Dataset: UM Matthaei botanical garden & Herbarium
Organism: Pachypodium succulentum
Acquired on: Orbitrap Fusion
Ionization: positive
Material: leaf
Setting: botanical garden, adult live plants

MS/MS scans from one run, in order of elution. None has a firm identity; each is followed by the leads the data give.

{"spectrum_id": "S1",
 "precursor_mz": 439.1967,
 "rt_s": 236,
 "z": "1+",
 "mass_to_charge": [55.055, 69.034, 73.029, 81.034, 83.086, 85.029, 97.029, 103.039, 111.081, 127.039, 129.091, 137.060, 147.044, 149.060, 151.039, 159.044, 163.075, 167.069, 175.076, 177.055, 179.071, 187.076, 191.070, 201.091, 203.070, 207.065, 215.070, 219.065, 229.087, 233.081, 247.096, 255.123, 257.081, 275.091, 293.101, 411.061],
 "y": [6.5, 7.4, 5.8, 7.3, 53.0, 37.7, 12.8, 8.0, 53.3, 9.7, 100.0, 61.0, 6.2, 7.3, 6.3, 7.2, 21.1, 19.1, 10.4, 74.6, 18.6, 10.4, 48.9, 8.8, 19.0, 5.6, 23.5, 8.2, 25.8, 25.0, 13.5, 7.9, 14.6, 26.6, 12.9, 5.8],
 "label": ["C4H7+", "C4H5O+", "C3H5O2+", "C5H5O+", "C6H11+", "C4H5O2+", "C5H5O2+", "C4H7O3+", "C7H11O+", "C6H7O3+", "C7H13O2+", "C8H9O2+", "C9H7O2+", "C9H9O2+", "C8H7O3+", "C10H7O2+", "C10H11O2+", "", "C11H11O2+", "C10H9O3+", "C10H11O3+", "C12H11O2+", "C11H11O3+", "C13H13O2+", "C12H11O3+", "C11H11O4+", "C13H11O3+", "C12H11O4+", "C14H13O3+", "C13H13O4+", "C14H15O4+", "C13H19O5+", "", "C15H15O5+", "C15H17O6+", ""]}
Interpretation: Tentative composition C22H31O9+. Another ion of the same compound would help confirm this. Confidence 0.51.

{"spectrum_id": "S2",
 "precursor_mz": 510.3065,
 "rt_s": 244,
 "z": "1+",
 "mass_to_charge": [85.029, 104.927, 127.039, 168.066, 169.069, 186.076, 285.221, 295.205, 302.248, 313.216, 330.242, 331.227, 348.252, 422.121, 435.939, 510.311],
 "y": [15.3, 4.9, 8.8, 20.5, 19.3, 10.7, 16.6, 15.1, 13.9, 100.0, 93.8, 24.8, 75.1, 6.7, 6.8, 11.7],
 "label": ["C4H5O2+", "", "C6H7O3+", "C8H10NO3+", "", "C8H12NO4+", "C20H29O+", "", "C20H32NO+", "C21H29O2+", "C21H32NO2+", "C21H31O3+", "", "", "", "precursor"]}
Interpretation: Tentative composition C27H44NO8+. Confidence 0.86.

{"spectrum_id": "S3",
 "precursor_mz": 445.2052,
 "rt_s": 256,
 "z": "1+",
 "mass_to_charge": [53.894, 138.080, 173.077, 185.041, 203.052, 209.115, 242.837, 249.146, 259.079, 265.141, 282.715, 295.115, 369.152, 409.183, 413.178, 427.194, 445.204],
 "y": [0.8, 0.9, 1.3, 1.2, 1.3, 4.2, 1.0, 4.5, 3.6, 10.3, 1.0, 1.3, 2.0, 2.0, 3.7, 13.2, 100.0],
 "label": ["", "", "", "C6H10NaO5+", "C6H12NaO6+", "C10H18NaO3+", "", "C13H22NaO3+", "C9H16NaO7+", "C13H22NaO4+", "", "C13H20NaO6+", "C16H26NaO8+ (C3H8O2 lost)", "", "C18H30NaO9+ (CH4O lost)", "C19H32NaO9+ (H2O lost)", "precursor"]}
Interpretation: Tentative composition C19H34NaO10+. Confidence 0.66.

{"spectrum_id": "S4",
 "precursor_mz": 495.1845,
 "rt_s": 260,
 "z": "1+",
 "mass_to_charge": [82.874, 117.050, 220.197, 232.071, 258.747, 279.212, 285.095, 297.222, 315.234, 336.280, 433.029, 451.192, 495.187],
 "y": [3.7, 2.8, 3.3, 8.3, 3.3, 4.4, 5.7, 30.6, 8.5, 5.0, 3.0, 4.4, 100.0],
 "label": ["", "", "", "C11H13NaO4+•", "", "", "C11H18NaO7+", "", "", "", "", "", "precursor"]}
Interpretation: Tentative composition C22H32NaO11+. Confidence 0.68.

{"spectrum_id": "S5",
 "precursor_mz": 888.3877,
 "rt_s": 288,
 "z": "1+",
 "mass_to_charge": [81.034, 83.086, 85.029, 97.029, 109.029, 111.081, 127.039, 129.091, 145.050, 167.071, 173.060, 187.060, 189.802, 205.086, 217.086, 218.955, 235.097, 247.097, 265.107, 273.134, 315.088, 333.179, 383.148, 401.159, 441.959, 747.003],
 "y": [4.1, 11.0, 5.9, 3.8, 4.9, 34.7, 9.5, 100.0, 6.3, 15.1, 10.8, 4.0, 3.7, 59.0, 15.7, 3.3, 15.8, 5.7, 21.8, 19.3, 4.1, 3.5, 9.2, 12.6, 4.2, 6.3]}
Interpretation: Small ions: 129.091 C7H13O2+, 127.039 C6H7O3+, 111.081 C7H11O+, 85.029 C4H5O2+, 83.086 C6H11+.

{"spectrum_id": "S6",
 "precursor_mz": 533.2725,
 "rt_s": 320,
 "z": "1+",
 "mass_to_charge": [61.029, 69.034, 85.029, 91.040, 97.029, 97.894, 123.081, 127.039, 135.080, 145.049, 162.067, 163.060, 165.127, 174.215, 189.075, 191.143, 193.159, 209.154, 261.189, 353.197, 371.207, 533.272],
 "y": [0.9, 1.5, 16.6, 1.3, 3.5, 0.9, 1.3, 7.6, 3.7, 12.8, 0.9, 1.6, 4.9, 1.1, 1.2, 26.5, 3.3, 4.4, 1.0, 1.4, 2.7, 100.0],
 "label": ["", "C4H5O+", "C4H5O2+", "C3H7O3+", "C5H5O2+", "", "C8H11O+", "C6H7O3+", "C9H11O+", "C6H9O4+", "", "C6H11O5+", "C11H17O+", "", "C8H13O5+", "C13H19O+", "C13H21O+", "C13H21O2+", "", "C19H29O6+", "C19H31O7+", "precursor"]}
Interpretation: Tentative composition C24H41N2O11+. Another ion of the same compound would help confirm this. Confidence 0.67.

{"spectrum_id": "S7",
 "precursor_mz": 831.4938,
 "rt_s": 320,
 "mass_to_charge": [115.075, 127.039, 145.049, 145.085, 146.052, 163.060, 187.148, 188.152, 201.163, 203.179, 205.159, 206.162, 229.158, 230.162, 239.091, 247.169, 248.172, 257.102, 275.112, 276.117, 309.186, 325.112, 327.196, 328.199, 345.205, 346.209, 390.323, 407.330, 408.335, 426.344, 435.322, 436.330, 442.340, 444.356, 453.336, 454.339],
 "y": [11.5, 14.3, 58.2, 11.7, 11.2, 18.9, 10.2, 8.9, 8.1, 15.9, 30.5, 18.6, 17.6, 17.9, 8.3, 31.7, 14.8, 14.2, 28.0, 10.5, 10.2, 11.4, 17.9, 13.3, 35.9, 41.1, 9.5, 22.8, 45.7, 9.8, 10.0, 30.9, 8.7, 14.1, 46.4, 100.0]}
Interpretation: Tentative composition C42H72NO15+. What was isolated is the M+1 isotope of that ion. Confidence 0.59.

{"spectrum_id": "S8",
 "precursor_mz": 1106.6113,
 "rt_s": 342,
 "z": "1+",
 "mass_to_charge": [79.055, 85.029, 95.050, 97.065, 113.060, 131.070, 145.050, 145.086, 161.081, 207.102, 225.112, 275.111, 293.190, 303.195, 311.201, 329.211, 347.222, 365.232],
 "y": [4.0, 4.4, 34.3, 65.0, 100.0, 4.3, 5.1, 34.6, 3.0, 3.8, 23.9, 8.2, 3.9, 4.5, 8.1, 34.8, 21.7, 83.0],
 "label": ["C6H7+", "C4H5O2+", "C6H7O+", "C6H9O+", "C6H9O2+", "C6H11O3+", "C6H9O4+", "C7H13O3+", "", "", "C12H17O4+", "", "", "C19H27O3+", "C21H27O2+", "C21H29O3+", "C21H31O4+", "C21H33O5+"]}
Interpretation: Tentative composition C54H92NO22+. Confidence 0.51.

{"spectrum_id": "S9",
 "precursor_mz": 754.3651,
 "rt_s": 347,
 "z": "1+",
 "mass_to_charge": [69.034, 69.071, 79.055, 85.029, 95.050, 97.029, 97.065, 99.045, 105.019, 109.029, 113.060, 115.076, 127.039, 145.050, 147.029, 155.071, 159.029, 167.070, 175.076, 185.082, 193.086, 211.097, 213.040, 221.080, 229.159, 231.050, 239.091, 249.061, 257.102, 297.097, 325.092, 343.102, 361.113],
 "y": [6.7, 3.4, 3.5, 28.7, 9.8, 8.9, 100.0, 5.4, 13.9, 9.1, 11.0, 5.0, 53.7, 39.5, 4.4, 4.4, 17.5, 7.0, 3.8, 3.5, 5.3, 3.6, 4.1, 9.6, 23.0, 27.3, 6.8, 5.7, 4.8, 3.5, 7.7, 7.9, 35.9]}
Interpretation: Small ions: 127.039 C6H7O3+, 113.060 C6H9O2+, 109.029 C6H5O2+, 105.019 C3H5O4+, 99.045 C5H7O2+, 97.065 C6H9O+, 97.029 C5H5O2+, 95.050 C6H7O+, 85.029 C4H5O2+, 69.034 C4H5O+. Ranked ion formulas (unconfirmed): C37H56NO15+ 0.48.

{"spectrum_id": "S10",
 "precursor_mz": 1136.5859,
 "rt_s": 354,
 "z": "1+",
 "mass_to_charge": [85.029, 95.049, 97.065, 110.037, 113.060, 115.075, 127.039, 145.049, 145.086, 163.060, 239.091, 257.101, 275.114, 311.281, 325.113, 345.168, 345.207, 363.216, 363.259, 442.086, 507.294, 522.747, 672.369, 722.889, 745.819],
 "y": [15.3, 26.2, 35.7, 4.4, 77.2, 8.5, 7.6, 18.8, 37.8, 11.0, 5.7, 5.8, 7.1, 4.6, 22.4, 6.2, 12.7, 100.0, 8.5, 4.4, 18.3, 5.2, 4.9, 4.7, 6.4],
 "label": ["C4H5O2+", "C6H7O+", "C6H9O+", "", "C6H9O2+", "C6H11O2+", "C6H7O3+", "C6H9O4+", "C7H13O3+", "C6H11O5+", "C12H15O5+", "C12H17O6+", "C12H19O7+", "", "C12H21O10+", "C20H25O5+", "C21H29O4+", "C21H31O5+", "", "", "C28H43O8+", "", "", "", ""]}
Interpretation: Likely formula C54H86O24 ([M+NH4]+, ion C54H90NO24+). Confidence 0.84.

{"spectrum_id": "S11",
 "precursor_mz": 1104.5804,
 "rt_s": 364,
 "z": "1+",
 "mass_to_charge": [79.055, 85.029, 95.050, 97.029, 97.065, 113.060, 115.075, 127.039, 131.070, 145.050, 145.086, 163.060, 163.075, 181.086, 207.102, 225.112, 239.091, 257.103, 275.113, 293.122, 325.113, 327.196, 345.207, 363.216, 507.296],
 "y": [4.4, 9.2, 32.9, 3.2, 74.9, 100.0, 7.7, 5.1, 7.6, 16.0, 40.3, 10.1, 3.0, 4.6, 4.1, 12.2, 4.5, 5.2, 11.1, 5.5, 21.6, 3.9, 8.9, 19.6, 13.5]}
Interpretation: Likely formula C54H84O22 ([M+NH4]+, ion C54H88NO22+). What was isolated is the M+2 isotope of that ion. Confidence 0.76.

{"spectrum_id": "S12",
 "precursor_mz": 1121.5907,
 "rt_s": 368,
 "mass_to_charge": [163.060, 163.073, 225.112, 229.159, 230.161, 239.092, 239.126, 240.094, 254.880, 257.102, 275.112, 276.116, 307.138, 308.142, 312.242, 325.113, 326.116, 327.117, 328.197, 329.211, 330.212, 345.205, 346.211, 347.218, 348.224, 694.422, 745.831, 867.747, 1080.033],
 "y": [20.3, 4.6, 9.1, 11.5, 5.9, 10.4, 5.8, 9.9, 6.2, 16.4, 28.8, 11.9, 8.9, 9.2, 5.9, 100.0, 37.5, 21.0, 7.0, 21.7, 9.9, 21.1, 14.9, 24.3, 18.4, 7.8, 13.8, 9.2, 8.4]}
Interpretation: The ion is C54H90NO23+. What was isolated is the M+1 isotope of that ion. Confidence 0.95.

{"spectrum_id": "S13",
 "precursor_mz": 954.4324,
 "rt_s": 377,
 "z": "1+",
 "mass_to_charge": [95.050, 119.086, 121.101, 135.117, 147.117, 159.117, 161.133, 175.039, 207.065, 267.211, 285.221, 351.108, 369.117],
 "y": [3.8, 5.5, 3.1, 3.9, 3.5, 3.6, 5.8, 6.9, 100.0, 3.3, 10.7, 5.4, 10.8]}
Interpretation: Small ions: 161.133 C12H17+, 119.086 C9H11+.

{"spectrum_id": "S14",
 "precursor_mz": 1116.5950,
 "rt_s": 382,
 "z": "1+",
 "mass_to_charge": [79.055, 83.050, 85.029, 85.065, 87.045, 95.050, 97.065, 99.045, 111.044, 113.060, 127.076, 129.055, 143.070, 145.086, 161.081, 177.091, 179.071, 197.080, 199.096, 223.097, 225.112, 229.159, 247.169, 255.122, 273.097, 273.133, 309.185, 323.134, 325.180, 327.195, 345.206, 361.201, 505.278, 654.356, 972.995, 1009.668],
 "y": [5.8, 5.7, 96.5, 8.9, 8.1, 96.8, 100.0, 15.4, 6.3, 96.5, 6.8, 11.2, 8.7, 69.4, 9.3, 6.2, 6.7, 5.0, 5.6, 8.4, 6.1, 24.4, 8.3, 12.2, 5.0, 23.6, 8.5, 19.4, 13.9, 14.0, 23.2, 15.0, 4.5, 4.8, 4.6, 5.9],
 "label": ["C6H7+", "C5H7O+", "C4H5O2+", "C5H9O+", "C4H7O2+", "C6H7O+", "C6H9O+", "C5H7O2+", "C6H7O2+", "C6H9O2+", "C7H11O2+", "C6H9O3+", "C7H11O3+", "C7H13O3+", "C7H13O4+", "C11H13O2+", "C10H11O3+", "C10H13O4+", "C10H15O4+", "C12H15O4+", "C12H17O4+", "C16H21O+", "C16H23O2+", "C13H19O5+", "C12H17O7+", "C13H21O6+", "C21H25O2+", "C13H23O9+", "C21H25O3+", "C21H27O3+", "C21H29O4+", "C21H29O5+", "C28H41O8+", "C26H56NO17+", "", ""]}
Interpretation: Likely formula C55H86O22 ([M+NH4]+, ion C55H90NO22+). Confidence 0.79.

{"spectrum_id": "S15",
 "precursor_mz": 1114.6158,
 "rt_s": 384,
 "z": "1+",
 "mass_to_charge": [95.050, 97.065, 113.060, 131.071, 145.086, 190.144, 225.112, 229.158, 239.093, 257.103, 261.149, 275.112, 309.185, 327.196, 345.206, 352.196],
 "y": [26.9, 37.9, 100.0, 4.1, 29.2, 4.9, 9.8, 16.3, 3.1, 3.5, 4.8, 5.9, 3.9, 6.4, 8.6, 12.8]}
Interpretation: Small ions: 113.060 C6H9O2+, 97.065 C6H9O+, 95.050 C6H7O+.

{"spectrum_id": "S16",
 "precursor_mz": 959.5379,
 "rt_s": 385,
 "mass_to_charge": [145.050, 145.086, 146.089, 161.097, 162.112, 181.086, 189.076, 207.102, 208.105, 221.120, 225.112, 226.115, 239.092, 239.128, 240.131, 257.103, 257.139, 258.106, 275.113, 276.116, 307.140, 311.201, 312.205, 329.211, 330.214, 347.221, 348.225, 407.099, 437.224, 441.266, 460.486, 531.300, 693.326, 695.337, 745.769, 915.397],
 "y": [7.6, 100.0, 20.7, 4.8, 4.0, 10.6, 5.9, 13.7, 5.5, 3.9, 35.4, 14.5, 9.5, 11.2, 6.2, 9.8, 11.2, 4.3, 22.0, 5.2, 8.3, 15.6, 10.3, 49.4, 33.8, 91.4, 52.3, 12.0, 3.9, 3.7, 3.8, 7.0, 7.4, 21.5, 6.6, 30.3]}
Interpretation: Tentative composition C48H80NO18+. What was isolated is the M+1 isotope of that ion. Confidence 0.88.
